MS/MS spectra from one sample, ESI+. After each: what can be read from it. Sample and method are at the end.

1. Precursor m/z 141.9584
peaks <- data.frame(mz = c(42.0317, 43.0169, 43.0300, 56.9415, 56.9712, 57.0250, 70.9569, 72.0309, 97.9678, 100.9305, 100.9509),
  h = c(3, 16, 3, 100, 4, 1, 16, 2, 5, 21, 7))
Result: Likely inorganic or metal-containing ion. RT 0.1 min.

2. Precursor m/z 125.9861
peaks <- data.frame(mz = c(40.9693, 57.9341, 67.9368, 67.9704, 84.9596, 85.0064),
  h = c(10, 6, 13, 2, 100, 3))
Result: Likely inorganic or metal-containing ion. RT 0.2 min.

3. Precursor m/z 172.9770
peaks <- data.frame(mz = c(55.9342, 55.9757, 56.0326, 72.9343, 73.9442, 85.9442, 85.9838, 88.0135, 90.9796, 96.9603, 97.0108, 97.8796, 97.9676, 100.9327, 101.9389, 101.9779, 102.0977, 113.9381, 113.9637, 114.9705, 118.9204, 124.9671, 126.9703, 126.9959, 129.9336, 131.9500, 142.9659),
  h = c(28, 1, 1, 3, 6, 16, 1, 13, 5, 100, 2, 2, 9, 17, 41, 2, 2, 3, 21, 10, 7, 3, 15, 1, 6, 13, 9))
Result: Likely inorganic or metal-containing ion. RT 0.2 min.

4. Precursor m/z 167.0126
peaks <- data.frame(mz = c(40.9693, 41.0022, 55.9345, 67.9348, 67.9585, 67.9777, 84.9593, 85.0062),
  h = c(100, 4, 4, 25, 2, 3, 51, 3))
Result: Likely inorganic or metal-containing ion. RT 0.3 min.

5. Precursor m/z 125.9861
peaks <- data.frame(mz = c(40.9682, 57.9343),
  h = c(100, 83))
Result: Likely inorganic or metal-containing ion. RT 0.3 min.

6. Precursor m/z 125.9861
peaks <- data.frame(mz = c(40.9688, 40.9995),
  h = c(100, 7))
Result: Likely inorganic or metal-containing ion. This scan alone may not settle the call. RT 0.4 min.

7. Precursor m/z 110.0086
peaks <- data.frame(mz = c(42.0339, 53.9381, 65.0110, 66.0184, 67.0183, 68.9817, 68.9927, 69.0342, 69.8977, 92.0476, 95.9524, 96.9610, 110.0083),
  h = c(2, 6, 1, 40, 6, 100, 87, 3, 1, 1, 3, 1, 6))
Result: Best ion formula, uncertain: CH4NO5+. Much of the strong signal is not assigned to this ion. RT 0.4 min.

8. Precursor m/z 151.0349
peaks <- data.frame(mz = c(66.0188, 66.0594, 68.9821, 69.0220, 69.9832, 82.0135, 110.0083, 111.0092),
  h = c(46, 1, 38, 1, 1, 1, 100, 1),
  label = c(NA, NA, NA, NA, NA, NA, "CH4NO5+ loss of C2H3N", NA))
Result: Best ion formula, uncertain: C3H7N2O5+. This ion alone may not settle the call. RT 0.4 min.

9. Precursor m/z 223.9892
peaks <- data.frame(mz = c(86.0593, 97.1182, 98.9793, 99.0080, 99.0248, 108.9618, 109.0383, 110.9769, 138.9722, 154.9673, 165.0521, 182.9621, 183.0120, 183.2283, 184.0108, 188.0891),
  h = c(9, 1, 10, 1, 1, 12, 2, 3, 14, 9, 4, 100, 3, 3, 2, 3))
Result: Likely inorganic or metal-containing ion. This scan alone may not settle the call. RT 0.4 min.

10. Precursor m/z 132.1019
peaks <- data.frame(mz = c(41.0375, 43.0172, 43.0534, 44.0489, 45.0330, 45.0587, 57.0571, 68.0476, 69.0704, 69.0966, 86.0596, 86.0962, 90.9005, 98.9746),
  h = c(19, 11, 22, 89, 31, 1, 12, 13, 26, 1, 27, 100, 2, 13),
  label = c("C3H5+ loss of C3H9NO2", "C2H3O+ loss of C4H11NO", "C3H7+ loss of C3H7NO2", "C2H6N+ loss of C4H8O2", "C2H5O+ loss of C4H9NO", NA, NA, NA, "C5H9+ loss of CH5NO2", NA, "C4H8NO+ loss of C2H6O", "C5H12N+ loss of CH2O2", NA, NA))
Result: Tentatively Isoleucine, CCC(C)C(N)C(=O)O or a related isomer (C6H13NO2, [M+H]+). Likely class: Carboxylic acids and derivatives. RT 0.5 min.
Candidates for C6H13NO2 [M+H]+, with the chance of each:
Isoleucine, CCC(C)C(N)C(=O)O: 0.64
Leucine, CC(C)CC(N)C(=O)O: 0.16
not listed: 0.20

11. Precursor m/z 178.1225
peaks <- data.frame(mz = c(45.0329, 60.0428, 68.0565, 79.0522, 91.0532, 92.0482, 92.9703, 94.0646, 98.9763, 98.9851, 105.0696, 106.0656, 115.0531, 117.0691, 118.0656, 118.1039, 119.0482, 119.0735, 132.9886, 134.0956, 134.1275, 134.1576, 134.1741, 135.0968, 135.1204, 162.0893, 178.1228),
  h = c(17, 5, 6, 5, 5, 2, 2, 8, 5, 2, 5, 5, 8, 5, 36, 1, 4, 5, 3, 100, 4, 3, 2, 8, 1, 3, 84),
  label = c("C2H5O+", NA, NA, NA, "C7H7+ loss of C4H9NO", NA, NA, "C6H8N+ loss of C5H8O", NA, NA, "C8H9+ loss of C3H7NO", "C7H8N+ loss of C4H8O", "C9H7+ loss of C2H9NO", "C9H9+ loss of C2H7NO", "C8H8N+ loss of C3H8O", NA, NA, NA, NA, "C9H12N+ loss of C2H4O", NA, NA, NA, NA, NA, NA, "C11H16NO+ precursor"))
Result: Likely formula C11H15NO ([M+H]+, ion C11H16NO+). RT 0.6 min.

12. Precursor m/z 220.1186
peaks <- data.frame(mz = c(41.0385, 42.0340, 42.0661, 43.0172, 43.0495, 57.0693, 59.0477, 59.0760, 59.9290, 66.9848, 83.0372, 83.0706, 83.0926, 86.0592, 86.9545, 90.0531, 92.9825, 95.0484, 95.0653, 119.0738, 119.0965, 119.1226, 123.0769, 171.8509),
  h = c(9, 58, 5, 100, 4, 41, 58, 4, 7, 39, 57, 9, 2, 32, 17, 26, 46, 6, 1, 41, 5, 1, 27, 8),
  label = c("C3H5+", "C2H4N+", NA, "C2H3O+", NA, "C4H9+", NA, NA, NA, NA, NA, NA, NA, "C4H8NO+", NA, NA, "CHO5+", "C6H7O+", NA, "C8H9N+•", NA, NA, NA, NA))
Result: Likely formula C9H17NO5 ([M+H]+, ion C9H18NO5+). RT 0.6 min.
Candidates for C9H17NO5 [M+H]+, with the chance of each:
pantothenic acid, CC(C)(CO)C(O)C(=O)NCCC(=O)O: 0.33
not listed: 0.67

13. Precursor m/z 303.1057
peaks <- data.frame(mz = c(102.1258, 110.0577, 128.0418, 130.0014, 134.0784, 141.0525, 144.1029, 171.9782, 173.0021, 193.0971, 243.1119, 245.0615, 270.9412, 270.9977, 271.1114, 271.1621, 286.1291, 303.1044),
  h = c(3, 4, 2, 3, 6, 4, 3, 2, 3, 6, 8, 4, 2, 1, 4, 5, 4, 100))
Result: Best ion formula, uncertain: C11H20NaO8+. This scan alone may not settle the call. RT 0.7 min.

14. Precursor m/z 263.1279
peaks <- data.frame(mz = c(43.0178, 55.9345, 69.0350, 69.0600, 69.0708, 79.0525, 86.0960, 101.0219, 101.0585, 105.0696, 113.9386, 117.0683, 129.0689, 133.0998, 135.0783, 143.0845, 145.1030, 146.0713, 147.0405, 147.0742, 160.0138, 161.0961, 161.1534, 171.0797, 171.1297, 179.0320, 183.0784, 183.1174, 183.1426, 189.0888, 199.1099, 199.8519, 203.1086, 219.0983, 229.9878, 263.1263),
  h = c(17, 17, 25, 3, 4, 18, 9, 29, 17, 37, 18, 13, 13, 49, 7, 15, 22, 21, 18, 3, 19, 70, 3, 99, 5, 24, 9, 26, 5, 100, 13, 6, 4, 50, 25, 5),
  label = c("C2H3O+", NA, NA, NA, "C5H9+", NA, NA, "C4H5O3+", "C5H9O2+", "C8H9+", NA, NA, "C10H9+", "C10H13+", NA, "C11H11+", NA, "C10H10O+•", NA, NA, NA, "C11H13O+", NA, "C12H11O+ loss of C3H8O3", NA, "C9H7O4+ loss of C6H12", NA, "C14H15+ loss of CH4O4", NA, NA, "C14H15O+ loss of CH2O2 + H2O", NA, NA, NA, NA, "C15H19O4+ precursor"))
Result: Likely formula C15H18O4 ([M+H]+, ion C15H19O4+). RT 0.9 min.
Candidates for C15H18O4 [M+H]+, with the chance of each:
Artemisin, CC1=C2C3OC(=O)C(C)C3C(O)CC2(C)C=CC1=O: 0.15
Austricine, CC1=CC(=O)C2=C(C)CC(O)C3C(C)C(=O)OC3C12: 0.05
CC1=CC(=O)C23OC2(C)CCC(C(C)C(=O)O)C=C13: 0.03
not listed: 0.77

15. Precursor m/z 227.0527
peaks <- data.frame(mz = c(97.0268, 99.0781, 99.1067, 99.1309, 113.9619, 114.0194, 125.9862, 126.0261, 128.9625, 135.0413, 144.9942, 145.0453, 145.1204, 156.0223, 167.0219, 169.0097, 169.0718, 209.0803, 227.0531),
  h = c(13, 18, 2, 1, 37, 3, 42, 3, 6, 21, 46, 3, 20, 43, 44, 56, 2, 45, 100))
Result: Best ion formula, uncertain: C8H12NaO6+. This scan alone may not settle the call. RT 0.9 min.

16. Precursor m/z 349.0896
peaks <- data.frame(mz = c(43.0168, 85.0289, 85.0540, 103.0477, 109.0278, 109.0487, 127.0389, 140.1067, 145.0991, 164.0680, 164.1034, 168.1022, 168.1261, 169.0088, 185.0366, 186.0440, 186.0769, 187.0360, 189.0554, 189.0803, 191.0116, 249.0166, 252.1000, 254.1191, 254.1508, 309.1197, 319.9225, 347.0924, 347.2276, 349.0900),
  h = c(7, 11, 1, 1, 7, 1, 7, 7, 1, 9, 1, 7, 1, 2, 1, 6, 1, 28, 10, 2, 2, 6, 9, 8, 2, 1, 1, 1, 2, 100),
  label = c("C2H3O+", "C4H5O2+", NA, NA, "C6H5O2+", NA, "C6H7O3+", NA, NA, NA, NA, NA, NA, NA, NA, NA, NA, "C9H8NaO3+", "C11H9O3+", NA, NA, NA, "C13H16O5+•", NA, NA, NA, NA, NA, NA, "C15H18NaO8+ precursor"))
Result: Likely formula C15H18O8 ([M+Na]+, ion C15H18NaO8+). This scan alone may not settle the call. RT 1.0 min.
Candidates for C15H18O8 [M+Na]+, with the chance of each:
O=C(O)C=Cc1ccccc1OC1OC(CO)C(O)C(O)C1O: 0.12
O=C(C=C(O)c1ccccc1)OC1OC(CO)C(O)C(O)C1O: 0.03
O=CC=Cc1ccc(O)c(OC2OC(CO)C(O)C(O)C2O)c1: 0.03
not listed: 0.82

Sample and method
Organism: Thapsia garganica
Preparation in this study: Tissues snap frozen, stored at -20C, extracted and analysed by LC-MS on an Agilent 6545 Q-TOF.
Dataset: Thapsia Chemical Defense
